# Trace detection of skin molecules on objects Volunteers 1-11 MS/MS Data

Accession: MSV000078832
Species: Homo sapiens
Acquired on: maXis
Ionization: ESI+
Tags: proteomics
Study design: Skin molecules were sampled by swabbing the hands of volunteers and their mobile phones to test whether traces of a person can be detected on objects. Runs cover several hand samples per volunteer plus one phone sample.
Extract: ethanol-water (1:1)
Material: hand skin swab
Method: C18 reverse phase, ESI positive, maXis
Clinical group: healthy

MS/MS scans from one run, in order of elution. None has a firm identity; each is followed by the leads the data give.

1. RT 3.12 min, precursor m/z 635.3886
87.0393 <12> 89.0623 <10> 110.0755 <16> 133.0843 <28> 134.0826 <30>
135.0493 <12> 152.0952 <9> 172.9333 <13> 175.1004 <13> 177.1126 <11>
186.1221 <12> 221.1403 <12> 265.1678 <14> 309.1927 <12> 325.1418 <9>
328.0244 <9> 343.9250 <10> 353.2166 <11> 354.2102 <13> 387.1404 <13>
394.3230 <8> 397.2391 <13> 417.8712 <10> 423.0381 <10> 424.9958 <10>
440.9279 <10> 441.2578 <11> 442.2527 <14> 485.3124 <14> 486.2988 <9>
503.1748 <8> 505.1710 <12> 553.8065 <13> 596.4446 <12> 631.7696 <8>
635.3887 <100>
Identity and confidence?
Tentative composition C28H59O15+. A better scan would help confirm this. Some main peaks are unassigned, so the spectrum may be mixed.

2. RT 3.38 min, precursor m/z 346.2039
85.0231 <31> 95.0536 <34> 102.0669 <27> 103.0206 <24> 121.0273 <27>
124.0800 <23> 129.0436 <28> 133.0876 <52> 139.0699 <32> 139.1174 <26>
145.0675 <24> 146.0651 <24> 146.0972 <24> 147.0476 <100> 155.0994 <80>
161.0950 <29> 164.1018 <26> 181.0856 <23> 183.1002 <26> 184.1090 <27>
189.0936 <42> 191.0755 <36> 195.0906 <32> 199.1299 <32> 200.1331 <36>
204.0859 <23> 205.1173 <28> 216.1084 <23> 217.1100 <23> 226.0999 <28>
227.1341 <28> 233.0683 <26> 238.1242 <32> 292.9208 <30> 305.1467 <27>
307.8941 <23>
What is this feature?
Tentative composition C20H28NO4+. Some main peaks are unassigned, so the spectrum may be mixed.

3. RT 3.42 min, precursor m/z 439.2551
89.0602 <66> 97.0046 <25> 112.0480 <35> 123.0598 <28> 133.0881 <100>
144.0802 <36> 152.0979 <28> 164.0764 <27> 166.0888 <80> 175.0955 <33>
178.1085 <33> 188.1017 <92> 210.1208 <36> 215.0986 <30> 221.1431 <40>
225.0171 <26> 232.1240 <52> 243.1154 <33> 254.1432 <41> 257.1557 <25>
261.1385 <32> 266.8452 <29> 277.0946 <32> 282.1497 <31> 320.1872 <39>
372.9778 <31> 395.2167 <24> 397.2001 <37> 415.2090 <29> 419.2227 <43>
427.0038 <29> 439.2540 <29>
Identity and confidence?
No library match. No formula scored well.

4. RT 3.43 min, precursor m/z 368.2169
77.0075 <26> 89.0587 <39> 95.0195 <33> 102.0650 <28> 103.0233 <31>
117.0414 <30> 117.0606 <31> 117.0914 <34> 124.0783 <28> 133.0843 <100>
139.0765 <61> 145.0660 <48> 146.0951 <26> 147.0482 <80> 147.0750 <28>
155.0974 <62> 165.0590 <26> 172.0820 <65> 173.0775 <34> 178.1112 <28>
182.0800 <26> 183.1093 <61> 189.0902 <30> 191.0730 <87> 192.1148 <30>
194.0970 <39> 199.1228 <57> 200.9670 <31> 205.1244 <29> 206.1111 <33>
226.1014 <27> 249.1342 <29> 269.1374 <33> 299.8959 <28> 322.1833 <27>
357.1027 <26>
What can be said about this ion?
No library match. No formula scored well.

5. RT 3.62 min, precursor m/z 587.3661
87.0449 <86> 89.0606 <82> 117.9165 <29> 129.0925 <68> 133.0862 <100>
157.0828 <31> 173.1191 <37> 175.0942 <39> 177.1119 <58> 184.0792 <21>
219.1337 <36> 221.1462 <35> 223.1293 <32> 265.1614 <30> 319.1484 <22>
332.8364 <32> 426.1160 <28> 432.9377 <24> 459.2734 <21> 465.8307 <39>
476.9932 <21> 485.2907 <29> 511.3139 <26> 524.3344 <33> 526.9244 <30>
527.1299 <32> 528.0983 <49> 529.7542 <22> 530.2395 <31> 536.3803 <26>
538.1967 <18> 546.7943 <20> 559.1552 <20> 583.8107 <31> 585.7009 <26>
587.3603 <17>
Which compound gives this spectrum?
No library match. No formula scored well.

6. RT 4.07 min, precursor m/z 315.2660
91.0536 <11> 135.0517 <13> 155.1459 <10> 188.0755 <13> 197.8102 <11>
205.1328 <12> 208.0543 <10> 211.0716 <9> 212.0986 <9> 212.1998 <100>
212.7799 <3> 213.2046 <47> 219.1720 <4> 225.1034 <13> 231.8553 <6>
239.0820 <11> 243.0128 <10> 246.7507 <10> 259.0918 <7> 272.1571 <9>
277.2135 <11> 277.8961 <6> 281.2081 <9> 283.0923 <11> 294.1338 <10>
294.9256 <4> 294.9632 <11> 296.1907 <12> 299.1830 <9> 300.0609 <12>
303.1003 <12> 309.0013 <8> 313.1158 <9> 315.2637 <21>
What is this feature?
Composition C17H35N2O3+; not identified further. A better scan would help confirm this. Some main peaks are unassigned, so the spectrum may be mixed.

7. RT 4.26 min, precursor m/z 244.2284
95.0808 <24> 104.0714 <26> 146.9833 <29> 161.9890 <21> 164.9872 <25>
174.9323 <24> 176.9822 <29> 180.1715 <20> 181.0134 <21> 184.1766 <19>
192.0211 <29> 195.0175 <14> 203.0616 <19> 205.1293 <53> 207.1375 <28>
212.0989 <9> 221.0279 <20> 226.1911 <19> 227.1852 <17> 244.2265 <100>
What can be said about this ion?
Tentative composition C14H30NO2+. A better scan would help confirm this. Some main peaks are unassigned, so the spectrum may be mixed.

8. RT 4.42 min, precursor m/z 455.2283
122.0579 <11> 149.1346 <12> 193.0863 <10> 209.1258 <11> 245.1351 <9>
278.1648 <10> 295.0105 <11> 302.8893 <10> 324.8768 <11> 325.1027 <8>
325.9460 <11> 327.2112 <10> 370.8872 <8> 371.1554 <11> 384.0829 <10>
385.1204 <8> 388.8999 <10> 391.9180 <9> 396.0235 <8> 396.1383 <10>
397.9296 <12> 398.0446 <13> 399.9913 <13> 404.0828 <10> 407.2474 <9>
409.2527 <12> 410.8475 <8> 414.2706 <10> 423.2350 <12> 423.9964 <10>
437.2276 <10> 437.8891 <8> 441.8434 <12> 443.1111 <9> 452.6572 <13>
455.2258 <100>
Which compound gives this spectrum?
Tentative composition C21H36NaO9+. This ion alone may not settle the call. Some main peaks are unassigned, so the spectrum may be mixed.

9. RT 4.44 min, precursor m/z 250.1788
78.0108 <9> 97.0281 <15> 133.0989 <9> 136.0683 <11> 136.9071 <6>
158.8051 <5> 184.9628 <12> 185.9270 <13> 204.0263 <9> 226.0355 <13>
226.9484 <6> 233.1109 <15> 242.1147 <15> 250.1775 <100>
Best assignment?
Composition C13H25NNaO2+; not identified further. This ion alone may not settle the call.

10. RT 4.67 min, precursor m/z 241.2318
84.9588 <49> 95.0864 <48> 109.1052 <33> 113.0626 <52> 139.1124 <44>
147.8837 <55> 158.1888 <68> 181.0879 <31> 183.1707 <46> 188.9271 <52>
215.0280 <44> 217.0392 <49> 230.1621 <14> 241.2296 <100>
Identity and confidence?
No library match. No formula scored well.

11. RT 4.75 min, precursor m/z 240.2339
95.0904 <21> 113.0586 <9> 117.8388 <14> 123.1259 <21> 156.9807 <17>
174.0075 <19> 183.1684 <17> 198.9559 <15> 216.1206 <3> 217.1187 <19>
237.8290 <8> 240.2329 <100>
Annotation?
Tentative composition C15H30NO+. Possibly formed in the source. Some main peaks are unassigned, so the spectrum may be mixed.

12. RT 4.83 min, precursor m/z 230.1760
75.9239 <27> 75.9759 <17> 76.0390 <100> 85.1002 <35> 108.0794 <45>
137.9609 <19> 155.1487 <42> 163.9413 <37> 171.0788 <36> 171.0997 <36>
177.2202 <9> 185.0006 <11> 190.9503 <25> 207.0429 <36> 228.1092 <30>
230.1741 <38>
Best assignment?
Composition C12H24NO3+; not identified further. A better scan would help confirm this. Some main peaks are unassigned, so the spectrum may be mixed.

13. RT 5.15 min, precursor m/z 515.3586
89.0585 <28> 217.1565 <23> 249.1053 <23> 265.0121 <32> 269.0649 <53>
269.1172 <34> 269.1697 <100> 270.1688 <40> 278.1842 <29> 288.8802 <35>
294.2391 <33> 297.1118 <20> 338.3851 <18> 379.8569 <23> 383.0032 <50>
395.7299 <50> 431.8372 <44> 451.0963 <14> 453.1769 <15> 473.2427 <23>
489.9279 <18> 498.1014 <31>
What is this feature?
Composition C26H52NaO8+; not identified further. This ion alone may not settle the call.

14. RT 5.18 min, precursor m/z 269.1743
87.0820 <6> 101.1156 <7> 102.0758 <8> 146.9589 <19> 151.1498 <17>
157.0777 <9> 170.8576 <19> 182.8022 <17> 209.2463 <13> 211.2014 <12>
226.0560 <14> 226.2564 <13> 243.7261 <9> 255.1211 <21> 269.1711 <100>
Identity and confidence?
Tentative composition C13H26NaO4+. This ion alone may not settle the call.

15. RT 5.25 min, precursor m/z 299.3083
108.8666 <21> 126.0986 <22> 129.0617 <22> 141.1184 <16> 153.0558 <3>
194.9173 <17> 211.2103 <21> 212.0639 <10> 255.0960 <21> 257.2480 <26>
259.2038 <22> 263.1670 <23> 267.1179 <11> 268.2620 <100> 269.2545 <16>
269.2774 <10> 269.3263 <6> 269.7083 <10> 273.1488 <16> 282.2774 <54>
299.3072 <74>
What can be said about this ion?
Tentative composition C18H39N2O+.

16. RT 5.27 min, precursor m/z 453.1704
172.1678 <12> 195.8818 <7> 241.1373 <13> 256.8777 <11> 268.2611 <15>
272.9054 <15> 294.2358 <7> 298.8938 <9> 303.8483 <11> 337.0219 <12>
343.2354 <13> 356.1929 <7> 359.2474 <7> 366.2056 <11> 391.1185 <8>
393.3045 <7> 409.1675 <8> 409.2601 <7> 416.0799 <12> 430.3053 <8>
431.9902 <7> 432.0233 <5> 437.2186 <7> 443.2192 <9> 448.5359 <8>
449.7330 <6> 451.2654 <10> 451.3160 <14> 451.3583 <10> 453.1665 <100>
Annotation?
Tentative composition C24H30KO6+. This ion alone may not settle the call.
